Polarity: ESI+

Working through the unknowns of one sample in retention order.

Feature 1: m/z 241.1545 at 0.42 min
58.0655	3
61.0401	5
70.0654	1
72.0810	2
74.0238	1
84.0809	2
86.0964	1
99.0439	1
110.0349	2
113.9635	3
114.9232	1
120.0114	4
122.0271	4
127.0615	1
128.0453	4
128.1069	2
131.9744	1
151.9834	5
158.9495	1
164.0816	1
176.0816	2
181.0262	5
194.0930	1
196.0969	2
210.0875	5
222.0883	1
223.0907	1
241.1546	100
Tentative composition C12H21N2O3+. This scan alone may not settle the call.

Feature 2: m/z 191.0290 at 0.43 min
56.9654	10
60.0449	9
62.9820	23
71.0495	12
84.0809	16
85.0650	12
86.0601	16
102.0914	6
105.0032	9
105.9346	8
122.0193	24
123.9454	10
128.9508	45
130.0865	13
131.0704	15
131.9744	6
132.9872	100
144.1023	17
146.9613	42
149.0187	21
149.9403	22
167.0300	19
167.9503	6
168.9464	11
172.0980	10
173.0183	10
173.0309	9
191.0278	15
Likely inorganic or metal-containing ion. This scan alone may not settle the call. (p = 0.78)

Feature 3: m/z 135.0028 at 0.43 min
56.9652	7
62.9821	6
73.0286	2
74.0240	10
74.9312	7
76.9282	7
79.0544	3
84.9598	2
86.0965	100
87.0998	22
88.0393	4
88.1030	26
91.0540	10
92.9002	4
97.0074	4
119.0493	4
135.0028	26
No confident match or formula.

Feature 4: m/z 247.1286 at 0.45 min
55.0547	3
72.0810	100	C4H10N+ valine immonium
84.0445	43	C4H6NO+
118.0862	85	C5H12NO2+ (piece *NC(C(=O)O)C(C)C)
119.0896	2
130.0498	19	C5H8NO3+ (piece *C(=O)CCC(N)C(=O)O)
156.1020	6	C8H14NO2+ loss of C2H5NO3
184.0969	30	C9H14NO3+ loss of CH5NO2
230.1024	16	C10H16NO5+ loss of NH3
247.1288	19	C10H19N2O5+ (precursor)
[M+H]+ of C10H18N2O5, probably gamma-glutamylvaline, CC(C)C(NC(=O)CCC(N)C(=O)O)C(=O)O. Class: Carboxylic acids and derivatives. (p = 0.71).
Possible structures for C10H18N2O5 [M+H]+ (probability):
  71% gamma-glutamylvaline, CC(C)C(NC(=O)CCC(N)C(=O)O)C(=O)O
  4% 2-amino-5-[[(1S)-1-carboxybutyl]amino]-5-oxopentanoic acid, CCCC(NC(=O)CCC(N)C(=O)O)C(=O)O
  25% something else

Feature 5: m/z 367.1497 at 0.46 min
120.0809	5	C8H10N+
130.0654	15	C9H8N+
132.0812	6	C9H10N+
144.0808	45	C10H10N+
146.0598	5	C9H8NO+
156.0807	35	C11H10N+
160.0760	12	C10H10NO+
166.0864	9	C9H12NO2+
170.0602	24	C11H8NO+
182.0603	5	C12H8NO+
184.0757	23	C12H10NO+
188.0702	44	C11H10NO2+
202.0866	30	C12H12NO2+
203.0525	5
205.0978	6	C11H13N2O2+
210.0500	6
229.0146	5
229.0969	58	C13H13N2O2+
230.0812	100	C13H12NO3+
247.1080	41	C13H15N2O3+
254.0809	14	C15H12NO3+
258.1129	11	C15H16NO3+
276.1231	5	C15H18NO4+ loss of C2H5NO3
314.1017	5	C17H16NO5+ loss of 2 H2O + NH3
331.1289	11	C17H19N2O5+ loss of 2 H2O
332.1128	27	C17H18NO6+ loss of H2O + NH3
350.1254	11
367.1508	28	C17H23N2O7+ (precursor)
Likely 1-beta-D-Glucopyranosyl-L-tryptophan, NC(Cc1cn(C2OC(CO)C(O)C(O)C2O)c2ccccc12)C(=O)O or a close isomer (C17H22N2O7, [M+H]+). (p = 0.75).
Possible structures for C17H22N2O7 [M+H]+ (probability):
  30% Tryptophan 2-C-mannoside, NC(Cc1c(C2OC(CO)C(O)C(O)C2O)[nH]c2ccccc12)C(=O)O
  12% O=C(O)C1Cc2c([nH]c3ccccc23)C(C(O)C(O)C(O)C(O)CO)N1
  10% 1-beta-D-Glucopyranosyl-L-tryptophan, NC(Cc1cn(C2OC(CO)C(O)C(O)C2O)c2ccccc12)C(=O)O
  48% something else

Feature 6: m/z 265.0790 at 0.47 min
84.9598	2
91.0543	2
98.9753	13
116.9859	11
120.0807	13	C8H10N+
134.9951	5
139.0365	7	C5H8NaO3+
144.9807	9
149.0322	88	C5H6N2NaO2+
158.9966	16
162.9915	12
176.0156	15
177.0072	12
205.0028	4
222.0437	2
238.0161	8
265.0791	100	C10H14N2NaO5+ (precursor)
[M+Na]+ of C10H14N2O5, probably Thymidine, Cc1cn(C2CC(O)C(CO)O2)c(=O)[nH]c1=O. Class: Pyrimidine nucleosides. (p = 0.82).
Possible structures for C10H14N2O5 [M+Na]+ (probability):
  82% Thymidine, Cc1cn(C2CC(O)C(CO)O2)c(=O)[nH]c1=O
  18% something else

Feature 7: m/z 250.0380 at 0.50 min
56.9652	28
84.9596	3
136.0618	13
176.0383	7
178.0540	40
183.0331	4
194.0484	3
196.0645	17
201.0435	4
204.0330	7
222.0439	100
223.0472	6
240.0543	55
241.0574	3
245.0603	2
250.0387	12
Reads as calcium adduct ion (CaC10H12NO4+). (p = 0.94)

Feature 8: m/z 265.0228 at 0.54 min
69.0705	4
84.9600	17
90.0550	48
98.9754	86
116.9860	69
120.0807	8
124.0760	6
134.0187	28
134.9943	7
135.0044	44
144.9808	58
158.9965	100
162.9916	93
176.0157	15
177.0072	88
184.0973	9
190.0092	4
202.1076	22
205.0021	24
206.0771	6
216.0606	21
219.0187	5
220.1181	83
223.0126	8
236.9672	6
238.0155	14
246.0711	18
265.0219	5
Reads as calcium adduct ion (CaC7H13O8+). This scan alone may not settle the call. (p = 0.90)
